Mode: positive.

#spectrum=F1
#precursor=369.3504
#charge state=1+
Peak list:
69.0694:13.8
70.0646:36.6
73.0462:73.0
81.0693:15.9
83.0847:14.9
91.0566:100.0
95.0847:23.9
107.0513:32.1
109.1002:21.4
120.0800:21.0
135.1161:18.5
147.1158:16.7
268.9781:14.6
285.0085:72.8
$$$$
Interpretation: Small ions: 147.1158 C11H15+, 135.1161 C10H15+, 120.0800 C8H10N+, 109.1002 C8H13+, 95.0847 C7H11+, 83.0847 C6H11+, 81.0693 C6H9+, 70.0646 C4H8N+, 69.0694 C5H9+. Commonly read as 120.0800 (phenylalanine immonium), 70.0646 (proline immonium), though other structures fit. No confident formula. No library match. RT = 11.7 min

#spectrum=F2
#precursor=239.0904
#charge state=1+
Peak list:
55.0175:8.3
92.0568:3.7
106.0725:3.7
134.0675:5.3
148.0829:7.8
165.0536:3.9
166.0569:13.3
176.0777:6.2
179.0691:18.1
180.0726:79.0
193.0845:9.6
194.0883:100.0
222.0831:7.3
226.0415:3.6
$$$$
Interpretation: The ion is C12H15O5+. This scan alone may not settle the call. Some main peaks are unassigned, so the spectrum may be mixed. RT = 11.7 min

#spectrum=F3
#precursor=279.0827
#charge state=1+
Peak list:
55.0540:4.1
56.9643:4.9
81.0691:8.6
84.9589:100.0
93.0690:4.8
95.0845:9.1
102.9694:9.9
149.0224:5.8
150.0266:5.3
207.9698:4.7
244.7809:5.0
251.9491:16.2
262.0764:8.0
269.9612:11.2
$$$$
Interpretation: The ion is C12H16NaO6+. This scan alone may not settle the call. Some main peaks are unassigned, so the spectrum may be mixed. RT = 11.7 min

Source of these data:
Sample origin: Homo sapiens
MS platform: Orbitrap Fusion Lumos
Sample metadata: extract: cold ethanol protein precipitation; group: suite 3 material B; method: C18 HSS T3, positive mode; material: plasma (NIST RM 8231 suite)
Project: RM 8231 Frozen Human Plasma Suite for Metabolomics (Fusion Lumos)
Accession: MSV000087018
